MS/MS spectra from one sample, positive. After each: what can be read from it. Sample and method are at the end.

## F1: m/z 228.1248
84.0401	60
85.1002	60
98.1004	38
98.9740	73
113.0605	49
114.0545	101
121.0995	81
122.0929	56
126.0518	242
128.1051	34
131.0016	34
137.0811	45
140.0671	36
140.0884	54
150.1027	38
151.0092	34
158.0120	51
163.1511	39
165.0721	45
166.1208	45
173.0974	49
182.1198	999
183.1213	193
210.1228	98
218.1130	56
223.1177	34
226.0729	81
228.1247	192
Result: Ion formula C11H18NO4+; adduct and structure open. A better scan would help confirm this. Elutes at 3.3 min.

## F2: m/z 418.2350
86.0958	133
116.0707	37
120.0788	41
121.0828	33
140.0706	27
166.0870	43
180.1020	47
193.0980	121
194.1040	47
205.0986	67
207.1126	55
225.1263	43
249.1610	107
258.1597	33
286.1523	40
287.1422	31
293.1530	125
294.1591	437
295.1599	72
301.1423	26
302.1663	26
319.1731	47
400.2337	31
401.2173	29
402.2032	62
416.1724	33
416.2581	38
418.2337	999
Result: Formula candidates: C22H32N3O5+ (85% of fragment height). Small ions: 116.0707 C5H10NO2+, 86.0958 C5H12N+. Possible markers: 86.0958 (leucine or isoleucine immonium). Elutes at 3.4 min.

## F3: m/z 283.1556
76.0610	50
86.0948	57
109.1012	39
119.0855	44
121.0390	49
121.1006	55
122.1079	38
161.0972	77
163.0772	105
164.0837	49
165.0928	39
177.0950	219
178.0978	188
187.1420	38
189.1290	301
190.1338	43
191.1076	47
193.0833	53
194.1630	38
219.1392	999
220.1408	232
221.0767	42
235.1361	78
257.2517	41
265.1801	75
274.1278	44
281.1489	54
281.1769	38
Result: Ion C15H23O5+, likely [M+H]+ of C15H22O5; structure open. A better scan would help confirm this. (p = 0.71). Elutes at 3.2 min.
Annotated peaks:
119.0855: C9H11+ loss of C6H12O5
121.1006: C9H13+ loss of C6H10O5
161.0972: C11H13O+ loss of C4H10O4
163.0772: C10H11O2+ loss of C5H12O3
189.1290: C13H17O+ loss of C2H6O4
191.1076: C12H15O2+ loss of C3H8O3
219.1392: C14H19O2+ loss of CH2O2 + H2O

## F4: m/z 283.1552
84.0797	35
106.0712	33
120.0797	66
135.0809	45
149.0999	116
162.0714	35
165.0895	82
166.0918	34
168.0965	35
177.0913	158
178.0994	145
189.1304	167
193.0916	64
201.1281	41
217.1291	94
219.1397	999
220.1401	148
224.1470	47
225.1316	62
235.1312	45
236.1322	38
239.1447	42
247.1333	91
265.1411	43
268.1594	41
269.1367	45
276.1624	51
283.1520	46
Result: Ion C15H23O5+, likely [M+H]+ of C15H22O5; structure open. A better scan would help confirm this. (p = 0.71). Elutes at 3.2 min.
Annotated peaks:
135.0809: C9H11O+ loss of C6H12O4
177.0913: C11H13O2+ loss of C4H10O3
178.0994: C11H14O2+•
201.1281: C14H17O+ loss of CH6O4
219.1397: C14H19O2+ loss of CH2O2 + H2O
247.1333: C15H19O3+ loss of 2 H2O
283.1520: C15H23O5+ (precursor)

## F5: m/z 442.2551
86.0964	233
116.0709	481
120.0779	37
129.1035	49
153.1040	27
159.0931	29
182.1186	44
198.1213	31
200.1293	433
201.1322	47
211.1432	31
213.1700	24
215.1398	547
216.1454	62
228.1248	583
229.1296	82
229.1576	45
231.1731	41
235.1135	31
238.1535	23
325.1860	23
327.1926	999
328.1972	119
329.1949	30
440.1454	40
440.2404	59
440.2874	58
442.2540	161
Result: [M+H]+ of C21H35N3O7; a weak lead is COC(=O)CCC(=O)NC(CC(C)C)C(=O)NC(C(=O)N1CCCC1C(=O)O)C(C)C or something close to it. Likely class: Carboxylic acids and derivatives. (p = 0.52). Elutes at 3.3 min.
Candidates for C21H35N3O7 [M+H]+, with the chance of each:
11% COC(=O)CCC(=O)NC(CC(C)C)C(=O)NC(C(=O)N1CCCC1C(=O)O)C(C)C
3% CC(C)CC(NC(=O)CCCC(=O)O)C(=O)NC(C(=O)N1CCCC1C(=O)O)C(C)C (in silico)
86% none of these
Annotated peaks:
86.0964: C5H12N+
116.0709: C5H10NO2+
129.1035: C6H13N2O+
182.1186: C10H16NO2+
200.1293: C10H18NO3+
215.1398: C10H19N2O3+
228.1248: C11H18NO4+
327.1926: C16H27N2O5+ loss of C5H9NO2
442.2540: C21H36N3O7+ (precursor)

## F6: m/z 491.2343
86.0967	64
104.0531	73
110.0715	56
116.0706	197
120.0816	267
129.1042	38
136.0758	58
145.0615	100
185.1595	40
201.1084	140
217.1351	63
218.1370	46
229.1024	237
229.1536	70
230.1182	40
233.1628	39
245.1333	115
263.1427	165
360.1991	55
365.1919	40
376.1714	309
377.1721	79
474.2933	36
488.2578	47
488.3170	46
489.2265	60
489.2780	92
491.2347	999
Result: Ion C24H35N4O5S+, likely [M+H]+ of C24H34N4O5S; structure open. Likely class: Polypeptides. (p = 0.90). Elutes at 3.4 min.
Candidates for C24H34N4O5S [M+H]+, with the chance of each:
22% CSCCC(N)C(=O)N1CCCC1C(=O)NC(Cc1ccccc1)C(=O)N1CCCC1C(=O)O (in silico)
78% none of these
Annotated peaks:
86.0967: C5H12N+
104.0531: C4H10NS+
110.0715: C5H8N3+
116.0706: C5H10NO2+
120.0816: C8H10N+
136.0758: C8H10NO+
145.0615: C5H9N2O3+
217.1351: C13H17N2O+
229.1536: C11H21N2O3+
230.1182: C14H16NO2+
365.1919: C19H29N2O3S+ loss of C5H6N2O2
376.1714: C19H26N3O3S+ loss of C5H9NO2
491.2347: C24H35N4O5S+ (precursor)

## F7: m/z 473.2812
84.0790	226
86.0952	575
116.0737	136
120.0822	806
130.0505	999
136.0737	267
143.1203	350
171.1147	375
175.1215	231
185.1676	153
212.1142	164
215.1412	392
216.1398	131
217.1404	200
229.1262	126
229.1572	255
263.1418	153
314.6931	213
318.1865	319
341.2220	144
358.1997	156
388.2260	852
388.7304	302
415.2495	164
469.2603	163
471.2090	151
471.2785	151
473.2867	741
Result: Small ions: 130.0505 C5H8NO3+, 120.0822 C8H10N+. Possible markers: 120.0822 (phenylalanine immonium). Elutes at 3.2 min.

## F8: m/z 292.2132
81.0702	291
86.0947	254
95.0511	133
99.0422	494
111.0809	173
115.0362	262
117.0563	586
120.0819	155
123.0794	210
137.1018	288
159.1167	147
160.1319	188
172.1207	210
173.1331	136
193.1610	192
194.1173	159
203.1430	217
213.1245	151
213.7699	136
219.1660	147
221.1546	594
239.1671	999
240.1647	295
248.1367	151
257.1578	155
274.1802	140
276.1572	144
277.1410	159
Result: Ion formula probably C14H30NO5+. Much of the strong signal is not assigned to this ion. Elutes at 3.4 min.

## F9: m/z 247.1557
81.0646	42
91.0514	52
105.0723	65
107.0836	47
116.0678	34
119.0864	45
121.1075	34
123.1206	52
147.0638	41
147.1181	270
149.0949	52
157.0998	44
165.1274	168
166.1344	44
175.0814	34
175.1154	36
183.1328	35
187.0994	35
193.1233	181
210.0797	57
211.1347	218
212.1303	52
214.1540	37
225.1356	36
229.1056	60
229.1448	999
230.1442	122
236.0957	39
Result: Ion formula probably C12H23O5+. A better scan would help confirm this. (p = 0.81). Elutes at 3.4 min.
Annotated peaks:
119.0864: C9H11+ loss of C3H12O5
147.1181: C11H15+ loss of CH8O5
165.1274: C11H17O+ loss of CH6O4
193.1233: C12H17O2+ loss of 3 H2O
211.1347: C12H19O3+ loss of 2 H2O
229.1448: C12H21O4+ loss of H2O

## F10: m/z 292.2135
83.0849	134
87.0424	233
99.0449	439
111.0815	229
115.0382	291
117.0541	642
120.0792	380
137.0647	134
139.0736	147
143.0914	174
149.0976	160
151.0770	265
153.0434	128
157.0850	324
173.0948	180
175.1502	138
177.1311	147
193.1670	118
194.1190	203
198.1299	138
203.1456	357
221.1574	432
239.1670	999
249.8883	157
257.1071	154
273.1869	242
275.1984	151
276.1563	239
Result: Ion formula probably C14H30NO5+. Much of the strong signal is not assigned to this ion. Elutes at 3.4 min.

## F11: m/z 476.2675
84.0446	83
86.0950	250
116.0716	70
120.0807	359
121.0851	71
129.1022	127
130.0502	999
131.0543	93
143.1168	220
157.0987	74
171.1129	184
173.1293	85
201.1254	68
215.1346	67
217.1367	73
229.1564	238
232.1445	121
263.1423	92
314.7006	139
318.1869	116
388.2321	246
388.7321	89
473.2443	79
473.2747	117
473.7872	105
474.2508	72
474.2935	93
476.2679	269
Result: Small ions: 130.0502 C5H8NO3+, 116.0716 C5H10NO2+, 84.0446 C4H6NO+. Elutes at 3.2 min.

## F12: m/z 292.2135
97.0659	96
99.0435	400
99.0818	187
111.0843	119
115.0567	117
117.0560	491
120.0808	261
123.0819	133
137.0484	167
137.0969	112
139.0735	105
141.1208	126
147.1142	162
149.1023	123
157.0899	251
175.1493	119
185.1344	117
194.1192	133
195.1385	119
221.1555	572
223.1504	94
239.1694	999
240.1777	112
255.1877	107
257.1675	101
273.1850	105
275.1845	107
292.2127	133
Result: Ion formula probably C14H30NO5+. Elutes at 3.4 min.

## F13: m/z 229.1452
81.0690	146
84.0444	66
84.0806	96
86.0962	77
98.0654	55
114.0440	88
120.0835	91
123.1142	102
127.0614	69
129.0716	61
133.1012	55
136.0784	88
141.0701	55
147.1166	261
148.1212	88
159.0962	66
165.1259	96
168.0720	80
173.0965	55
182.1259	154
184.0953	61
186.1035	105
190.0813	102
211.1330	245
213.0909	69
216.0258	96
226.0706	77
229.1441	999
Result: Small ions: 86.0962 C5H12N+, 84.0806 C5H10N+. Possible markers: 86.0962 (leucine or isoleucine immonium), 84.0806 (lysine or pipecolate immonium). Elutes at 3.4 min.

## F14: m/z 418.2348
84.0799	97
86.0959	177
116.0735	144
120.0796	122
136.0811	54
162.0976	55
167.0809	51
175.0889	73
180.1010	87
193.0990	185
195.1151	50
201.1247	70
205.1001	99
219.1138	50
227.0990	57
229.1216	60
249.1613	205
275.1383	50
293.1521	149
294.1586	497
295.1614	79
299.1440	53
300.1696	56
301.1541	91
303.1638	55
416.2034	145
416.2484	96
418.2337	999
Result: Ion formula probably C23H28N7O+. A better scan would help confirm this. Elutes at 3.2 min.

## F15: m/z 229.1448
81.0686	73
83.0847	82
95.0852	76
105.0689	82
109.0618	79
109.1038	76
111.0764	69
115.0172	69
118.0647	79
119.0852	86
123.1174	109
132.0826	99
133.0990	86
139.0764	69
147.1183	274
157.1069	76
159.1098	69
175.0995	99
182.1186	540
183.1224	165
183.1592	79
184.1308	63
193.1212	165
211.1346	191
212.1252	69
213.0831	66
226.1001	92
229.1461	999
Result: Ion formula probably C12H21O4+. Elutes at 3.4 min.

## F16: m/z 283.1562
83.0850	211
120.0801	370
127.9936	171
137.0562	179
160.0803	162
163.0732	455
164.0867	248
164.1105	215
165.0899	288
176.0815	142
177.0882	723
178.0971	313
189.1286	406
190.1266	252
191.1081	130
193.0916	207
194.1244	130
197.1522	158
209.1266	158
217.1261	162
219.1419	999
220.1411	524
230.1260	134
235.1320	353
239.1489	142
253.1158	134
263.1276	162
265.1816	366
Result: Small ions: 83.0850 C6H11+. Elutes at 3.3 min.

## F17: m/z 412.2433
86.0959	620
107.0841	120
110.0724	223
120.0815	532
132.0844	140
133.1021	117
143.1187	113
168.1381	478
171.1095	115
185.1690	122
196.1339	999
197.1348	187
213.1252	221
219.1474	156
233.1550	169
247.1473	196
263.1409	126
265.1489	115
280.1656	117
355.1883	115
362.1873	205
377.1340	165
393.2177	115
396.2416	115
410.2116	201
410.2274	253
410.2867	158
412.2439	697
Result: Small ions: 133.1021 C10H13+, 120.0815 C8H10N+, 86.0959 C5H12N+. Possible markers: 120.0815 (phenylalanine immonium), 86.0959 (leucine or isoleucine immonium). Elutes at 3.5 min.

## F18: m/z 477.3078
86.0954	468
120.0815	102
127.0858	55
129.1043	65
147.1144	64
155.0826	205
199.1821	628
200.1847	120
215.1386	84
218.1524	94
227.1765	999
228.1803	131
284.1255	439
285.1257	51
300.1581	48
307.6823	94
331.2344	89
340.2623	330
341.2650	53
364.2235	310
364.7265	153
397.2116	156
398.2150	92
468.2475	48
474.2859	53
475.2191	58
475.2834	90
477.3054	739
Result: Ion C23H42N4NaO5+, likely [M+Na]+ of C23H42N4O5; structure open. Likely class: Polypeptides. This ion alone may not settle the call. (p = 0.85). Elutes at 3.3 min.
Annotated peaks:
120.0815: C8H10N+
199.1821: C11H23N2O+
284.1255: C12H18N3O5+ loss of C11H24NNa
477.3054: C23H42N4NaO5+ (precursor)

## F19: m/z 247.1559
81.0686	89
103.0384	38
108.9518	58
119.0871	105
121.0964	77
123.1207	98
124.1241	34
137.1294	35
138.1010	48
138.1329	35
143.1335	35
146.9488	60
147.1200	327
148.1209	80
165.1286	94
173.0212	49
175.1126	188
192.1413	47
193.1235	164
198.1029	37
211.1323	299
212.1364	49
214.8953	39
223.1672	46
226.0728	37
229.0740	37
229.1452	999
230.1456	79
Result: Ion formula probably C12H23O5+. A better scan would help confirm this. (p = 0.83). Elutes at 3.4 min.
Annotated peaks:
119.0871: C9H11+ loss of C3H12O5
165.1286: C11H17O+ loss of CH6O4
175.1126: C12H15O+ loss of H8O4
193.1235: C12H17O2+ loss of 3 H2O
211.1323: C12H19O3+ loss of 2 H2O
229.1452: C12H21O4+ loss of H2O

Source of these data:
Source: Mus musculus
Instrument: maXis
Preparation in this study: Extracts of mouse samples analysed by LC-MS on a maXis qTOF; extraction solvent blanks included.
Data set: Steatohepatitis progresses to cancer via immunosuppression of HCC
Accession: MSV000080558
